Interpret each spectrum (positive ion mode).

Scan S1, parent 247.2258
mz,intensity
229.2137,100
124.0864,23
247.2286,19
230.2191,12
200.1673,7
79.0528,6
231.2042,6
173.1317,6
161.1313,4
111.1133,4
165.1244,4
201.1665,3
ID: Tentative composition C14H31O3+. A better scan would help confirm this. tR 7.0 min.

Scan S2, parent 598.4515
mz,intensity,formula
255.2304,100,C16H31O2+
598.4522,24,precursor
256.2351,20,
581.4230,10,C30H61O10+ (loss of NH3)
531.3525,9,
537.4016,7,C28H57O9+ (loss of C2H7NO)
321.1629,6,
344.1763,6,
443.2202,6,
582.4385,6,
320.1629,5,
338.1698,4,
283.1367,4,C11H23O8+
339.1753,4,
284.1395,4,
301.1397,4,
350.1599,4,
273.1762,4,
367.1943,3,
283.2538,3,
302.1470,3,
457.3326,3,
ID: Tentative composition C30H64NO10+. (p = 0.63). tR 7.0 min.

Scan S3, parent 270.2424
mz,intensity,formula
229.2154,100,C14H29O2+ (loss of C2H3N)
211.2048,52,C14H27O+ (loss of C2H5NO)
247.2265,26,
230.2190,16,
212.2092,8,
103.0747,4,C5H11O2+
248.2285,4,
95.0852,4,C7H11+
97.1017,3,
123.1164,2,
89.0599,2,
109.1031,2,
111.1169,2,
ID: Tentative composition C16H32NO2+. (p = 0.84). tR 7.0 min.

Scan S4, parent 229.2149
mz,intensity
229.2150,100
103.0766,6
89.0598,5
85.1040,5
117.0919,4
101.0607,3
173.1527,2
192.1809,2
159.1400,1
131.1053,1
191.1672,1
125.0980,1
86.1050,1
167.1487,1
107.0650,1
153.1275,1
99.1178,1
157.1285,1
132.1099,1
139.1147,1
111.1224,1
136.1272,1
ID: Ion formula C14H29O2+; adduct and structure open. A better scan would help confirm this. tR 7.0 min.

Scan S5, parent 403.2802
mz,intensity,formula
255.2323,100,C16H31O2+
403.2794,67,precursor
321.1473,28,
401.3210,27,
342.1748,15,
337.1649,10,
104.0644,9,
205.1597,9,C14H21O+
109.0625,9,C5H10NaO+
111.1237,8,
253.0860,8,
381.1491,8,
212.0474,8,
233.2209,8,
334.1763,8,
383.3062,8,
401.2361,8,
363.1482,7,
322.1574,7,
277.0833,7,
299.1384,7,
194.9334,7,
ID: Tentatively the lipid MG 20:3 (C23H40O4, [M+Na]+). Another ion of the same compound would help confirm this. (p = 0.53). tR 7.1 min.

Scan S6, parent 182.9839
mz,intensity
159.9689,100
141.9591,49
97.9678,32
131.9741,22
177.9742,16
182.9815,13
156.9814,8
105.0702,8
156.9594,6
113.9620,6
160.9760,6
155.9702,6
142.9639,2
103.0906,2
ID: Reads as inorganic or metal-containing ion. (p = 0.80). tR 7.1 min.

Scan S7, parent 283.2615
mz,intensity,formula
283.2642,100,precursor
219.2102,49,C16H27+ (loss of C2H8O2)
237.2207,39,C16H29O+ (loss of C2H6O)
95.0851,21,C7H11+
163.1483,20,
235.2081,18,
135.1188,16,
238.2272,15,
195.2096,13,C14H27+ (loss of C4H8O2)
121.1008,13,C9H13+
111.1145,13,
109.1018,12,C8H13+
137.1338,11,
97.1027,10,
139.1139,10,
220.2103,9,
111.0858,9,
253.2114,9,
251.2365,8,C17H31O+ (loss of CH4O)
279.9047,8,
241.2147,8,C15H29O2+ (loss of C3H6)
97.0664,7,
ID: Probably FA 16:1 ethyl ester, C18H34O2, as [M+H]+. (p = 0.75). tR 7.1 min.

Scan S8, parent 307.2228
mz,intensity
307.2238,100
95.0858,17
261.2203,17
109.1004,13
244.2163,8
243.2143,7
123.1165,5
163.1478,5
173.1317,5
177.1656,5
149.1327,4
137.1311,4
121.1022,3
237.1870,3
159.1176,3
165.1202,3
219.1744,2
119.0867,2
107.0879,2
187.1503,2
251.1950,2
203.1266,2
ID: Fragments with one fitting formula: 159.1176 C12H15+, 149.1327 C11H17+, 123.1165 C9H15+, 121.1022 C9H13+, 95.0858 C7H11+. No confident formula. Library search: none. tR 7.1 min.

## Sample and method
Organism or sample type: Homo sapiens
Mass spectrometer: maXis
Study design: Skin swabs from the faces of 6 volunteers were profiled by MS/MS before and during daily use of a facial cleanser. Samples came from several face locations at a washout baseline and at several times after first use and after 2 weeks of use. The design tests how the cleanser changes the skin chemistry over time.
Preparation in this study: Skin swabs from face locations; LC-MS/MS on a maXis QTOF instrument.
Sample: time: day 14, 88 hours after use; material: facial skin swab; treatment: Colgate facial cleanser
Title: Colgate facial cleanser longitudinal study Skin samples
